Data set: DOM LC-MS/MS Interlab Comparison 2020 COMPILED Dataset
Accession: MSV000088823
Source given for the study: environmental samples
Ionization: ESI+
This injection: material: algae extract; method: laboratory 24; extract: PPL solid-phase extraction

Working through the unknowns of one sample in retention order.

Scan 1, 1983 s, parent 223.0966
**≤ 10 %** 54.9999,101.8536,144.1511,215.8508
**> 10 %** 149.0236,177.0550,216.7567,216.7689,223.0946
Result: Assigned ions: 177.0550 C10H9O3+, 149.0236 C8H5O3+. [M+H]+ of C12H14O4; best candidate, uncertain: Diethyl phthalate, CCOC(=O)c1ccccc1C(=O)OCC. Estimated probability 0.61.
Structure candidates for C12H14O4 [M+H]+, most likely first: Diethyl phthalate, CCOC(=O)c1ccccc1C(=O)OCC, p=0.61 | Monobutyl phthalate, CCCCOC(=O)c1ccccc1C(=O)O, p=0.03 | something else, p=0.36

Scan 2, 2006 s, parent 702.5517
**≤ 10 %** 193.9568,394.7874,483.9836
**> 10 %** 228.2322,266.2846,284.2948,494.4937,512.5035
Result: Assigned ions: 512.5035 C32H66NO3+, 494.4937 C32H64NO2+, 284.2948 C18H38NO+. C39H76NO9+; most likely C39H75NO9 as [M+H]+. No structure assigned. Class: Sphingolipids. Estimated probability 0.83.

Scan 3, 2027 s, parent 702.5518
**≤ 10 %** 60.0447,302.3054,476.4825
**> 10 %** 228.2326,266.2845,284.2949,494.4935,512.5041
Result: Fragment formulas: 512.5041 C32H66NO3+, 494.4935 C32H64NO2+. C39H76NO9+; most likely C39H75NO9 as [M+H]+. No structure assigned. Estimated probability 0.85.

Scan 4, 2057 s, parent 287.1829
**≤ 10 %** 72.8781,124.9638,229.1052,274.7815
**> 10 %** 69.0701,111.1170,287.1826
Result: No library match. Ranked ion formulas (unconfirmed): C19H27S+ 0.13. Fragments with one fitting formula: 111.1170 C8H15+, 69.0701 C5H9+.

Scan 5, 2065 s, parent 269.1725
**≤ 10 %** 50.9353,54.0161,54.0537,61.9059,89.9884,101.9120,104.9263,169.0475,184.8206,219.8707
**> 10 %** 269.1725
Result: Tentative composition C13H26NaO4+.

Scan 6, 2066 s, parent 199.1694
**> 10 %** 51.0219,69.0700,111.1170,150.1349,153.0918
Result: Peaks explained: 111.1170 C8H15+, 69.0700 C5H9+. C12H23O2+; most likely C12H22O2 as [M+H]+. No structure assigned. Estimated probability 0.88.
Structure candidates for C12H22O2 [M+H]+, most likely first: 1-Octen-3-yl butyrate, C=CC(CCCCC)OC(=O)CCC, p=0.35 | something else, p=0.65

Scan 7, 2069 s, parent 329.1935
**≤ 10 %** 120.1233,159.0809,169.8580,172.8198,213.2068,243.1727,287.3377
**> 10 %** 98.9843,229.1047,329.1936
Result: Fragments: 229.1047 C9H18NaO5+, 159.0809 C11H11O+. Tentative composition C15H30NaO6+. Estimated probability 0.66.

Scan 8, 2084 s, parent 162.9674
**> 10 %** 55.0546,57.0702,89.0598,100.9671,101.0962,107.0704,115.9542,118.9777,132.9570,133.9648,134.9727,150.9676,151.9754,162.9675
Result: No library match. No confident formula. Neutral losses: CO to 134.9727, CH2O to 132.9570, CO2 to 118.9777.

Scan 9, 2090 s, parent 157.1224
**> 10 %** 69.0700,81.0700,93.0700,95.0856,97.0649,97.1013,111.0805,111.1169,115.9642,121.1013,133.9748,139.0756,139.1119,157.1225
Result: C9H17O2+; most likely C9H16O2 as [M+H]+. No structure assigned. Estimated probability 0.93.
Structure candidates for C9H16O2 [M+H]+, most likely first: Delta-nonalactone, CCCCC1CCCC(=O)O1, p=0.10 | Allyl hexanoate, C=CCOC(=O)CCCCC, p=0.08 | Hept-trans-2-en-1-yl acetate, CCCCC=CCOC(C)=O, p=0.06 | 8-ethyloxocan-2-one, CCC1CCCCCC(=O)O1, p=0.06 | -Nonanolactone, CCCCCC1CCC(=O)O1, p=0.05 | something else, p=0.65

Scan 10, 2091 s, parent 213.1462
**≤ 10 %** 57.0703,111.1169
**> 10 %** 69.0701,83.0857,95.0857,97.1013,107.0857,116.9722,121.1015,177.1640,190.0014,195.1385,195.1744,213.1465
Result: C10H22NaO3+; most likely C10H22O3 as [M+Na]+. No structure assigned. This ion alone may not settle the call. Estimated probability 0.89.

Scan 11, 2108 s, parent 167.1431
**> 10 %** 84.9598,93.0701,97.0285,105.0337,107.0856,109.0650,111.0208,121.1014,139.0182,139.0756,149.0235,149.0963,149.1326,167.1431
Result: Ion formula C11H19O+; adduct and structure open. A better scan would help confirm this.

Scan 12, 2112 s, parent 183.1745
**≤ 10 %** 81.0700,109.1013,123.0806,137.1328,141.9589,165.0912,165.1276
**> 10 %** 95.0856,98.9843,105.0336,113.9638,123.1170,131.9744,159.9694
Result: Main product ions: 123.1170 C9H15+, 95.0856 C7H11+. C12H23O+; most likely C12H22O as [M+H]+. No structure assigned. Much of the strong signal is not assigned to this ion.

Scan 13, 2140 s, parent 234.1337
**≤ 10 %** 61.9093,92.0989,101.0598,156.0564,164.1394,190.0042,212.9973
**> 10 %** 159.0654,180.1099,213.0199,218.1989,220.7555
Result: [M+NH4]+ of C10H16O5, probably Lactone G (AA-DEG), O=C1CCCCC(=O)OCCOCCO1. A better scan would help confirm this. Estimated probability 0.85.
Structure candidates for C10H16O5 [M+NH4]+, most likely first: Lactone G (AA-DEG), O=C1CCCCC(=O)OCCOCCO1, p=0.85 | something else, p=0.15

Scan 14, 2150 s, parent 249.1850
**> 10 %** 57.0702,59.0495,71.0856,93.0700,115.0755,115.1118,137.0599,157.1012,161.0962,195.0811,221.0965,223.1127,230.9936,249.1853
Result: Fragment formulas: 161.0962 C11H13O+, 137.0599 C8H9O2+, 59.0495 C3H7O+. C16H25O2+; most likely C16H24O2 as [M+H]+. No structure assigned. Estimated probability 0.85.

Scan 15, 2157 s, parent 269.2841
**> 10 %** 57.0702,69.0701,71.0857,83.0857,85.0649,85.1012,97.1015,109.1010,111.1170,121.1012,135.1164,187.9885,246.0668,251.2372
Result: Peaks explained: 97.1015 C7H13+, 83.0857 C6H11+, 69.0701 C5H9+. C18H37O+; most likely C18H36O as [M+H]+. No structure assigned. Estimated probability 0.76.

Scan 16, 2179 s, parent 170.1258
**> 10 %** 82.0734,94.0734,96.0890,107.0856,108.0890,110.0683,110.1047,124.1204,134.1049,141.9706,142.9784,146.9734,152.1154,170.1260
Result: Ion formula C10H17O2+; adduct and structure open. What was isolated is the M+1 isotope of that ion.

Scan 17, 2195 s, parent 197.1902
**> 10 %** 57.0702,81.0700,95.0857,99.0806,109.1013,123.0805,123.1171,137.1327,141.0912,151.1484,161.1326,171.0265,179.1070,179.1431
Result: Fragments: 109.1013 C8H13+, 95.0857 C7H11+, 57.0702 C4H9+. C13H25O+; most likely C13H24O as [M+H]+. No structure assigned. Estimated probability 0.91.

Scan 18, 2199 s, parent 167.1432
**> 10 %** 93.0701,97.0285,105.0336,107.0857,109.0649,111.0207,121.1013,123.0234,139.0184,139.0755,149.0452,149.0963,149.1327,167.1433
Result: Fragment formulas: 149.1327 C11H17+, 107.0857 C8H11+. Ion formula C11H19O+; adduct and structure open.

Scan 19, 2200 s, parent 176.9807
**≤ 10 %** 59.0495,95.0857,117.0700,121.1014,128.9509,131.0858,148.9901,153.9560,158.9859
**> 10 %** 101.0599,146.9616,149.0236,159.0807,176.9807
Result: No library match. No confident formula.

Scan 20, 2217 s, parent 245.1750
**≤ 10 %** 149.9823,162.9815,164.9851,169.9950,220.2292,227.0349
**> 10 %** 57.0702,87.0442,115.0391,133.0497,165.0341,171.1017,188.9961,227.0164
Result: C13H25O4+; most likely C13H24O4 as [M+H]+. No structure assigned. Class: Fatty Acyls. A better scan would help confirm this. Estimated probability 0.75.

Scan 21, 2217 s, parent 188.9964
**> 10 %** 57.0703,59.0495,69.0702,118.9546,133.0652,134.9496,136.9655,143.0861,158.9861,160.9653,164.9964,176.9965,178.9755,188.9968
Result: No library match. No confident formula. Neutral losses: C2H4 to 160.9653, CH2O to 158.9861.

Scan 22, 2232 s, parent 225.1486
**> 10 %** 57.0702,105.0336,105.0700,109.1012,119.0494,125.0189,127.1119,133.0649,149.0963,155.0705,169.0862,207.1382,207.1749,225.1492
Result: Assigned ions: 155.0705 C8H11O3+, 57.0702 C4H9+. C13H21O3+; most likely C13H20O3 as [M+H]+. No structure assigned. Estimated probability 0.86.
Structure candidates for C13H20O3 [M+H]+, most likely first: Methyl jasmonate, CCC=CCC1C(=O)CCC1CC(=O)OC, p=0.16 | something else, p=0.84
